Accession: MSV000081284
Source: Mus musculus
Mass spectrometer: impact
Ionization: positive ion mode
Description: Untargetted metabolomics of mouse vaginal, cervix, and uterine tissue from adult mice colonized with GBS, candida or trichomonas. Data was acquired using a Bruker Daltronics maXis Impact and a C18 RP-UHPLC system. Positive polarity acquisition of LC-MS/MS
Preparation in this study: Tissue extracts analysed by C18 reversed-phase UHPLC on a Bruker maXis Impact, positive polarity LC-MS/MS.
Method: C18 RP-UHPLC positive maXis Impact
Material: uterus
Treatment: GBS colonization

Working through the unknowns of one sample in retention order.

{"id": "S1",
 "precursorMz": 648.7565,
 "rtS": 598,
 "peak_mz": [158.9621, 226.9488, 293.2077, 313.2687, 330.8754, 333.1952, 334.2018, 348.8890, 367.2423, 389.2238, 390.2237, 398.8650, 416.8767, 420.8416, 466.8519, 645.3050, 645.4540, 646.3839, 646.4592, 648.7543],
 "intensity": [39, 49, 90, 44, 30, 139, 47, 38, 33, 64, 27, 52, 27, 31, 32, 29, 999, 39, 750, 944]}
Likely inorganic or metal-containing ion. This scan alone may not settle the call.

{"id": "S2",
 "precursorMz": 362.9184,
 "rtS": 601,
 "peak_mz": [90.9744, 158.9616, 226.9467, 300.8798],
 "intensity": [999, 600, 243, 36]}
Likely inorganic or metal-containing ion.

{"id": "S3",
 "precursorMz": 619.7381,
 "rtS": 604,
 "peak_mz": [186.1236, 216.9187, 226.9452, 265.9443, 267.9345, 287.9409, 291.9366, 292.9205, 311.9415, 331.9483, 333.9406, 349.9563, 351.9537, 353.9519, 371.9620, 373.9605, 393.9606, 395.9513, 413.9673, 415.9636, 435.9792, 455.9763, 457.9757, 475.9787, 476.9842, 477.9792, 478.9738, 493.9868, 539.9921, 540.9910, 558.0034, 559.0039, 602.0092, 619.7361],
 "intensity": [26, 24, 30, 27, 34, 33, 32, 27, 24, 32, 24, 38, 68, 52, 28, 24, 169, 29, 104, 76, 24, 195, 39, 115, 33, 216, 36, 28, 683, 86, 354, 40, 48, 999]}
Likely inorganic or metal-containing ion. This scan alone may not settle the call.

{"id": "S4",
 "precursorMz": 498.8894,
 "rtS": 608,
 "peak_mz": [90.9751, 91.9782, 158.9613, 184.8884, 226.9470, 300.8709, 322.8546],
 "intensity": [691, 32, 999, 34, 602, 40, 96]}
Likely inorganic or metal-containing ion.

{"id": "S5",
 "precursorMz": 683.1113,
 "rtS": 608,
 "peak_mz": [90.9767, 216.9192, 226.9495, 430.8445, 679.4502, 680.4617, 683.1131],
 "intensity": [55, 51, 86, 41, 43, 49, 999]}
Likely inorganic or metal-containing ion.

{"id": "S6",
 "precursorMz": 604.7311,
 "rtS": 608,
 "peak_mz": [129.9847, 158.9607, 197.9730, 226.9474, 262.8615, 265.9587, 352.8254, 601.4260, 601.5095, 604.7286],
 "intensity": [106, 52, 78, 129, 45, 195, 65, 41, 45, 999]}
Likely inorganic or metal-containing ion.

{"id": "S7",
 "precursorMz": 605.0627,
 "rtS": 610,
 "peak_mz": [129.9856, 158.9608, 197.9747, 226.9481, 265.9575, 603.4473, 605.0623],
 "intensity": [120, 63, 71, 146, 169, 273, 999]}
Likely inorganic or metal-containing ion.

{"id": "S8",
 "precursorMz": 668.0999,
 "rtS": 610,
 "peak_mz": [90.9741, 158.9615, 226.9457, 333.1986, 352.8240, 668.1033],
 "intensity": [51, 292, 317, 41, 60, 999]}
Likely inorganic or metal-containing ion. This scan alone may not settle the call.

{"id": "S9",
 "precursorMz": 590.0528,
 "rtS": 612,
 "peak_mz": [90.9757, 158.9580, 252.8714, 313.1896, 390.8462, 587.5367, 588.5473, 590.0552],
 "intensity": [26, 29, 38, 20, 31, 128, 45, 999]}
Likely inorganic or metal-containing ion. This scan alone may not settle the call.

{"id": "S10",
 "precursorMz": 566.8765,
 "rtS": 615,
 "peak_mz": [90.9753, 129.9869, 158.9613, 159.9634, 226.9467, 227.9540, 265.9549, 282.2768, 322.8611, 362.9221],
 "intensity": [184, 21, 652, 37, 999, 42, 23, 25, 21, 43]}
Likely inorganic or metal-containing ion.

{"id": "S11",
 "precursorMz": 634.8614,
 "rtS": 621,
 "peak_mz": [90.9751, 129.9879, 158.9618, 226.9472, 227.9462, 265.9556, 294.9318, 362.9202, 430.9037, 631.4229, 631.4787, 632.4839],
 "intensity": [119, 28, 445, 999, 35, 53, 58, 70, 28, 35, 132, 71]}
Likely inorganic or metal-containing ion.

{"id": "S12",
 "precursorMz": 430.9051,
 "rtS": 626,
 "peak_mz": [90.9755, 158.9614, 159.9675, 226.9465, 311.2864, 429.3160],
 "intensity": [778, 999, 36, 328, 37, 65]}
Likely inorganic or metal-containing ion.

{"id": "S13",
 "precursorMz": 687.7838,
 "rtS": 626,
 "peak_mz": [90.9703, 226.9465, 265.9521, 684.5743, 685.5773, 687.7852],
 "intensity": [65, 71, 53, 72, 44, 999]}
Likely inorganic or metal-containing ion.

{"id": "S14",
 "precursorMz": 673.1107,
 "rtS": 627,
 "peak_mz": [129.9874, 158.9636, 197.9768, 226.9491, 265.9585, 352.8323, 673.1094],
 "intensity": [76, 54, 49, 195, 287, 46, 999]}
Likely inorganic or metal-containing ion.

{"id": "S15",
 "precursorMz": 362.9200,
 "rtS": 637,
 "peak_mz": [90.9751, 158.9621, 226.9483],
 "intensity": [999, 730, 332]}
Likely inorganic or metal-containing ion.

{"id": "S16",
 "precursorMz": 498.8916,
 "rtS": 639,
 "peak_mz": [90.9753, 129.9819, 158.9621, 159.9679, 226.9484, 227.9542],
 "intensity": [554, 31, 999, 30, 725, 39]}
Likely inorganic or metal-containing ion.
